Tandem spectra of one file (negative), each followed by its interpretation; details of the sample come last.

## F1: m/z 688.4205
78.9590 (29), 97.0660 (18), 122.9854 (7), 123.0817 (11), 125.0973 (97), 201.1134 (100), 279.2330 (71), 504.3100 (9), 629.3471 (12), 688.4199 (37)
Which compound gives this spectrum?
Tentative composition C35H63NO10P-.
Peak formulas, by exact mass: 78.9590 = O3P-; 97.0660 = C6H9O-; 122.9854 = C2H4O4P-; 123.0817 = C8H11O-; 125.0973 = C8H13O-; 201.1134 = C10H17O4-; 279.2330 = C18H31O2-; 504.3100 = C25H47NO7P-; 629.3471 = C32H54O10P- (C3H9N lost); 688.4199 = precursor

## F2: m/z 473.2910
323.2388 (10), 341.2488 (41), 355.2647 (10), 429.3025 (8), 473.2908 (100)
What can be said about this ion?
Ion C28H41O6-, likely [M-H]- of C28H42O6; structure open.
Peak formulas, by exact mass: 323.2388 = C23H31O-; 341.2488 = C23H33O2-; 355.2647 = C24H35O2-; 429.3025 = C27H41O4- (CO2 lost); 473.2908 = precursor

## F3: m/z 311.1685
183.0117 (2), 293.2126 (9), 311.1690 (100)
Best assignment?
Tentative composition C17H27O3S-. This scan alone may not settle the call.

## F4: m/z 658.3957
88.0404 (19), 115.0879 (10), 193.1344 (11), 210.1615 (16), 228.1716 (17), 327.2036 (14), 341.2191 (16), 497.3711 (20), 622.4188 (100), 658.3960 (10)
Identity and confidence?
Ion C32H57ClN5O7-, likely [M+Cl]- of C32H57N5O7; structure open.
Peak formulas, by exact mass: 88.0404 = C3H6NO2-; 115.0879 = C5H11N2O-; 193.1344 = C11H17N2O-; 210.1615 = C11H20N3O-; 228.1716 = C11H22N3O2-; 327.2036 = C15H27N4O4-; 341.2191 = C16H29N4O4-; 497.3711 = C26H49N4O5-; 622.4188 = C32H56N5O7- (HCl lost); 658.3960 = precursor
Ranked candidates for C32H57N5O7 [M+Cl]-: emericellamide F, CCCCCCCCC(C)C1CC(=O)NCC(=O)NC(C(C)C)C(=O)NC(CC(C)C)C(=O)NC(C)C(=O)NC(C)C(=O)O1, p=0.09; emericellamide E, CCCCCCCCCC1OC(=O)C(C)NC(=O)C(C)NC(=O)C(CC(C)C)NC(=O)C(C(C)C)NC(=O)CNC(=O)C1C, p=0.08; something else, p=0.83

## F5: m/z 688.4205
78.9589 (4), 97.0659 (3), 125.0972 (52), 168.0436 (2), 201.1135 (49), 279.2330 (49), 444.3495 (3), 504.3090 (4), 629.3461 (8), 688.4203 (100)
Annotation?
Tentative composition C35H63NO10P-.
Peak formulas, by exact mass: 78.9589 = O3P-; 97.0659 = C6H9O-; 125.0972 = C8H13O-; 168.0436 = C4H11NO4P-; 201.1135 = C10H17O4-; 279.2330 = C18H31O2-; 444.3495 = C28H46NO3-; 504.3090 = C25H47NO7P-; 629.3461 = C32H54O10P- (C3H9N lost); 688.4203 = precursor

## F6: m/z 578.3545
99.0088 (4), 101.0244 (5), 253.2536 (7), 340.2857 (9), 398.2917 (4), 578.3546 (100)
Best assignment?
Ion C28H52NO11-, likely [M-H]- of C28H53NO11; structure open.
Peak formulas, by exact mass: 99.0088 = C4H3O3-; 101.0244 = C4H5O3-; 253.2536 = C17H33O-; 340.2857 = C20H38NO3-; 398.2917 = C22H40NO5-; 578.3546 = precursor

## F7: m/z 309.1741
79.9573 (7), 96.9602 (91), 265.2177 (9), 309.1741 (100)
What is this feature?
Ion C14H29O5S-, likely [M-H]- of C14H30O5S; structure open.
Peak formulas, by exact mass: 96.9602 = HO4S-; 309.1741 = precursor
Ranked candidates for C14H30O5S [M-H]-: C12-ae1s (tentative), CCCCCCCCCCCCOCCOS(=O)(=O)O, p=0.10; O=S(=O)(O)OCCCCCCCCCCCCCCO (in silico), p=0.10; 2-hydroxytetradecyl hydrogen sulfate, CCCCCCCCCCCCC(O)COS(=O)(=O)O, p=0.08; something else, p=0.72

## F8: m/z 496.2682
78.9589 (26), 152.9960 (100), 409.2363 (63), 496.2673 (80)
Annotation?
Probably LPS 16:0, C22H44NO9P, as [M-H]-.
Peak formulas, by exact mass: 78.9589 = O3P-; 152.9960 = C3H6O5P-; 409.2363 = C19H38O7P- (C3H5NO2 lost); 496.2673 = precursor

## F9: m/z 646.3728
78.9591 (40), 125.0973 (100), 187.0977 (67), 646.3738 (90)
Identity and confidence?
Tentative composition C32H57NO10P-.
Peak formulas, by exact mass: 78.9591 = O3P-; 125.0973 = C8H13O-; 187.0977 = C9H15O4-; 646.3738 = precursor

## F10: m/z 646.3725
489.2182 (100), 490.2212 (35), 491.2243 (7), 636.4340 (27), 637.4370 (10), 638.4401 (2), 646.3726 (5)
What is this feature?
Ion formula C32H57NO10P-; adduct and structure open. This scan alone may not settle the call. Some main peaks are unassigned, so the spectrum may be mixed.

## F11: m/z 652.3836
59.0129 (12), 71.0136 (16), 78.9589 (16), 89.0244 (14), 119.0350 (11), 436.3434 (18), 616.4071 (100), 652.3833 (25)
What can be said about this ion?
Probably HexCer 26:2;O4, C32H59NO10, as [M+Cl]-. Another ion of the same compound would help confirm this.
Peak formulas, by exact mass: 71.0136 = C3H3O2-; 78.9589 = CClO2-; 89.0244 = C3H5O3-; 119.0350 = C4H7O4-; 436.3434 = C26H46NO4-; 616.4071 = C32H58NO10- (HCl lost); 652.3833 = precursor

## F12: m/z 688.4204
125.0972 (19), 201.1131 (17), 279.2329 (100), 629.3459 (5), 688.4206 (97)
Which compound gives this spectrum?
Tentative composition C35H63NO10P-.
Peak formulas, by exact mass: 125.0972 = C8H13O-; 201.1131 = C10H17O4-; 279.2329 = C18H31O2-; 629.3459 = C32H54O10P- (C3H9N lost); 688.4206 = precursor

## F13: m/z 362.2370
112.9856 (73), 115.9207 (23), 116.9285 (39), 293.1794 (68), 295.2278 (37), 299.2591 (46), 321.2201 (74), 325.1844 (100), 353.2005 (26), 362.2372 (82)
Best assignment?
Ion formula C18H36NO4S-; adduct and structure open. This scan alone may not settle the call. Some main peaks are unassigned, so the spectrum may be mixed.

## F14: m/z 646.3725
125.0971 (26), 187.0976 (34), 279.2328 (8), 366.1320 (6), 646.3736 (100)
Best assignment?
Tentative composition C32H57NO10P-.
Peak formulas, by exact mass: 125.0971 = C8H13O-; 187.0976 = C9H15O4-; 279.2328 = C18H31O2-; 366.1320 = C14H25NO8P-; 646.3736 = precursor

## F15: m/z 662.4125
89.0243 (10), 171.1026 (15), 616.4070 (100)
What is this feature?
Tentative composition C33H60NO12-. This scan alone may not settle the call.
Peak formulas, by exact mass: 89.0243 = C3H5O3-; 171.1026 = C9H15O3-; 616.4070 = C32H58NO10- (CH2O2 lost)

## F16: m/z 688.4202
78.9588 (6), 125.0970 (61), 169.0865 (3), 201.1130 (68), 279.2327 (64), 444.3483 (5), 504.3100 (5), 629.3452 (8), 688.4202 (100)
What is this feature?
Tentative composition C35H63NO10P-.
Peak formulas, by exact mass: 78.9588 = O3P-; 125.0970 = C8H13O-; 169.0865 = C9H13O3-; 201.1130 = C10H17O4-; 279.2327 = C18H31O2-; 444.3483 = C28H46NO3-; 504.3100 = C25H47NO7P-; 629.3452 = C32H54O10P- (C3H9N lost); 688.4202 = precursor

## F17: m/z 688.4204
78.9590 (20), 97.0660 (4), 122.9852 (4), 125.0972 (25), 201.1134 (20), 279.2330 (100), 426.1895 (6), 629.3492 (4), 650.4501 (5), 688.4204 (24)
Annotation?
Tentative composition C35H63NO10P-.
Peak formulas, by exact mass: 78.9590 = O3P-; 97.0660 = C6H9O-; 122.9852 = C2H4O4P-; 125.0972 = C8H13O-; 201.1134 = C10H17O4-; 279.2330 = C18H31O2-; 426.1895 = C17H33NO9P-; 688.4204 = precursor

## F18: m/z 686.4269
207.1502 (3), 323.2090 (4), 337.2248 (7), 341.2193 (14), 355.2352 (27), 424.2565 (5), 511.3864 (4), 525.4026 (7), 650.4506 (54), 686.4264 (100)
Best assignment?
Ion C34H61ClN5O7-, likely [M+Cl]- of C34H61N5O7; structure open. Likely class: Peptidomimetics.
Peak formulas, by exact mass: 207.1502 = C12H19N2O-; 323.2090 = C16H27N4O3-; 337.2248 = C17H29N4O3-; 341.2193 = C16H29N4O4-; 355.2352 = C17H31N4O4-; 424.2565 = C20H34N5O5-; 511.3864 = C27H51N4O5-; 650.4506 = C34H60N5O7- (HCl lost); 686.4264 = precursor

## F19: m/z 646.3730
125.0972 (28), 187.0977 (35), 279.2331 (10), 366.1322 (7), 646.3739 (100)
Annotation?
Tentative composition C32H57NO10P-.
Peak formulas, by exact mass: 125.0972 = C8H13O-; 187.0977 = C9H15O4-; 279.2331 = C18H31O2-; 366.1322 = C14H25NO8P-; 646.3739 = precursor

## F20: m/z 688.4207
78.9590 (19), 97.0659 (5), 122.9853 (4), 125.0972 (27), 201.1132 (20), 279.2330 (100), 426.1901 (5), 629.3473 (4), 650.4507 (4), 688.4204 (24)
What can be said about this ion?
Tentative composition C35H63NO10P-.
Peak formulas, by exact mass: 78.9590 = O3P-; 97.0659 = C6H9O-; 122.9853 = C2H4O4P-; 125.0972 = C8H13O-; 201.1132 = C10H17O4-; 279.2330 = C18H31O2-; 426.1901 = C17H33NO9P-; 688.4204 = precursor

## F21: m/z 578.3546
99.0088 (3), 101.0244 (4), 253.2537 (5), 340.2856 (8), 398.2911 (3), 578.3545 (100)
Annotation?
Ion C28H52NO11-, likely [M-H]- of C28H53NO11; structure open.
Peak formulas, by exact mass: 99.0088 = C4H3O3-; 101.0244 = C4H5O3-; 253.2537 = C17H33O-; 340.2856 = C20H38NO3-; 398.2911 = C22H40NO5-; 578.3545 = precursor

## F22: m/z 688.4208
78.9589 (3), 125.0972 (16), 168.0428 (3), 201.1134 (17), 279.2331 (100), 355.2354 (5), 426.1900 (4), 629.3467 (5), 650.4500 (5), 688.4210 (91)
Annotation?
Tentative composition C35H63NO10P-.
Peak formulas, by exact mass: 125.0972 = C8H13O-; 201.1134 = C10H17O4-; 279.2331 = C18H31O2-; 629.3467 = C32H54O10P- (C3H9N lost); 688.4210 = precursor

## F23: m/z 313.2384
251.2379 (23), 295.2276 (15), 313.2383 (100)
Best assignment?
Tentatively the lipid FA 18:1;O2 (C18H34O4, [M-H]-).
Peak formulas, by exact mass: 251.2379 = C17H31O- (CH2O3 lost); 295.2276 = C18H31O3- (H2O lost); 313.2383 = precursor

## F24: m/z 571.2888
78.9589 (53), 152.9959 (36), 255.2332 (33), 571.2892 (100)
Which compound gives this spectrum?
Probably LPI 16:0, C25H49O12P, as [M-H]-.
Peak formulas, by exact mass: 78.9589 = O3P-; 152.9959 = C3H6O5P-; 255.2332 = C16H31O2-; 571.2892 = precursor

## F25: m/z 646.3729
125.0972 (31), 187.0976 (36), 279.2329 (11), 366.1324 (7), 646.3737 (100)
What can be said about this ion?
Tentative composition C32H57NO10P-.
Peak formulas, by exact mass: 125.0972 = C8H13O-; 187.0976 = C9H15O4-; 279.2329 = C18H31O2-; 366.1324 = C14H25NO8P-; 646.3737 = precursor

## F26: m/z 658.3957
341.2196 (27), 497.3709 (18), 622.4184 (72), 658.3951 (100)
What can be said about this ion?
Ion C32H57ClN5O7-, likely [M+Cl]- of C32H57N5O7; structure open.
Peak formulas, by exact mass: 341.2196 = C16H29N4O4-; 497.3709 = C26H49N4O5-; 622.4184 = C32H56N5O7- (HCl lost); 658.3951 = precursor

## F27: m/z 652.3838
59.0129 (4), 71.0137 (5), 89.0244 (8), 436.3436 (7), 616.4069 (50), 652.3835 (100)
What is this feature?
Probably HexCer 26:2;O4, C32H59NO10, as [M+Cl]-. Another ion of the same compound would help confirm this.
Peak formulas, by exact mass: 71.0137 = C3H3O2-; 89.0244 = C3H5O3-; 436.3436 = C26H46NO4-; 616.4069 = C32H58NO10- (HCl lost); 652.3835 = precursor

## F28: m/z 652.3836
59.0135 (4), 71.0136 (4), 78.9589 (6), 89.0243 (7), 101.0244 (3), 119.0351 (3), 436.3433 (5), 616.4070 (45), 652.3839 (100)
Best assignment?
Probably HexCer 26:2;O4, C32H59NO10, as [M+Cl]-. Another ion of the same compound would help confirm this.
Peak formulas, by exact mass: 59.0135 = C2H3O2-; 71.0136 = C3H3O2-; 78.9589 = CClO2-; 89.0243 = C3H5O3-; 101.0244 = C4H5O3-; 119.0351 = C4H7O4-; 436.3433 = C26H46NO4-; 616.4070 = C32H58NO10- (HCl lost); 652.3839 = precursor

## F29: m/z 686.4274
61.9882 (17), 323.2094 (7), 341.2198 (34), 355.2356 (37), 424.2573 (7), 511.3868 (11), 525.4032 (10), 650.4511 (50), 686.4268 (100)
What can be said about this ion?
Tentative composition C34H61ClN5O7-. Likely class: Peptidomimetics.
Peak formulas, by exact mass: 323.2094 = C16H27N4O3-; 341.2198 = C16H29N4O4-; 355.2356 = C17H31N4O4-; 424.2573 = C20H34N5O5-; 511.3868 = C27H51N4O5-; 650.4511 = C34H60N5O7- (HCl lost); 686.4268 = precursor

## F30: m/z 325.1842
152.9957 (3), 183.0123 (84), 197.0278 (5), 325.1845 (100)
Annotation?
Tentatively Dodecylbenzenesulfonic acid, CCCCCCCCCCCCc1ccc(S(=O)(=O)O)cc1 or a related isomer (C18H30O3S, [M-H]-).
Peak formulas, by exact mass: 183.0123 = C8H7O3S-; 197.0278 = C9H9O3S-; 325.1845 = precursor
Ranked candidates for C18H30O3S [M-H]-: Dodecylbenzenesulfonic acid, CCCCCCCCCCCCc1ccc(S(=O)(=O)O)cc1, p=0.47; 4-dodecan-3-ylbenzenesulfonic acid, CCCCCCCCCC(CC)c1ccc(S(=O)(=O)O)cc1, p=0.11; 2-dodecylbenzenesulfonic acid, CCCCCCCCCCCCc1ccccc1S(=O)(=O)O, p=0.07; something else, p=0.35

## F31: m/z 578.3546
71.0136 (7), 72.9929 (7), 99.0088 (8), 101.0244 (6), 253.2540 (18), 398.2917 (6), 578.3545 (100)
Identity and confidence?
Ion C28H52NO11-, likely [M-H]- of C28H53NO11; structure open.
Peak formulas, by exact mass: 71.0136 = C3H3O2-; 72.9929 = C2HO3-; 99.0088 = C4H3O3-; 101.0244 = C4H5O3-; 253.2540 = C17H33O-; 398.2917 = C22H40NO5-; 578.3545 = precursor

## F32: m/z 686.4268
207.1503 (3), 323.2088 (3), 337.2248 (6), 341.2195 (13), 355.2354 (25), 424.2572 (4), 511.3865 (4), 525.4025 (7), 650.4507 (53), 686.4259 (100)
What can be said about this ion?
Ion C34H61ClN5O7-, likely [M+Cl]- of C34H61N5O7; structure open. Likely class: Peptidomimetics.
Peak formulas, by exact mass: 207.1503 = C12H19N2O-; 323.2088 = C16H27N4O3-; 337.2248 = C17H29N4O3-; 341.2195 = C16H29N4O4-; 355.2354 = C17H31N4O4-; 424.2572 = C20H34N5O5-; 511.3865 = C27H51N4O5-; 525.4025 = C28H53N4O5-; 650.4507 = C34H60N5O7- (HCl lost); 686.4259 = precursor

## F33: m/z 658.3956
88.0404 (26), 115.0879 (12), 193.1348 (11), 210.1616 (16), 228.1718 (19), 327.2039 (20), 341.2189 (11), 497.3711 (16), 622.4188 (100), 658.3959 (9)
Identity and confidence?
Ion C32H57ClN5O7-, likely [M+Cl]- of C32H57N5O7; structure open. Likely class: Peptidomimetics.
Peak formulas, by exact mass: 88.0404 = C3H6NO2-; 115.0879 = C5H11N2O-; 193.1348 = C11H17N2O-; 210.1616 = C11H20N3O-; 228.1718 = C11H22N3O2-; 327.2039 = C15H27N4O4-; 341.2189 = C16H29N4O4-; 497.3711 = C26H49N4O5-; 622.4188 = C32H56N5O7- (HCl lost); 658.3959 = precursor
Ranked candidates for C32H57N5O7 [M+Cl]-: emericellamide F, CCCCCCCCC(C)C1CC(=O)NCC(=O)NC(C(C)C)C(=O)NC(CC(C)C)C(=O)NC(C)C(=O)NC(C)C(=O)O1, p=0.09; emericellamide E, CCCCCCCCCC1OC(=O)C(C)NC(=O)C(C)NC(=O)C(CC(C)C)NC(=O)C(C(C)C)NC(=O)CNC(=O)C1C, p=0.08; something else, p=0.83

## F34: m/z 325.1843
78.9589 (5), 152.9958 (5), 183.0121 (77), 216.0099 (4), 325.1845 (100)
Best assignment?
Ion C18H29O3S-, likely [M-H]- of C18H30O3S; structure open. Likely class: Benzene and substituted derivatives.
Peak formulas, by exact mass: 183.0121 = C8H7O3S-; 325.1845 = precursor
Ranked candidates for C18H30O3S [M-H]-: Dodecylbenzenesulfonic acid, CCCCCCCCCCCCc1ccc(S(=O)(=O)O)cc1, p=0.30; 4-dodecan-3-ylbenzenesulfonic acid, CCCCCCCCCC(CC)c1ccc(S(=O)(=O)O)cc1, p=0.11; 2-dodecylbenzenesulfonic acid, CCCCCCCCCCCCc1ccccc1S(=O)(=O)O, p=0.03; something else, p=0.56
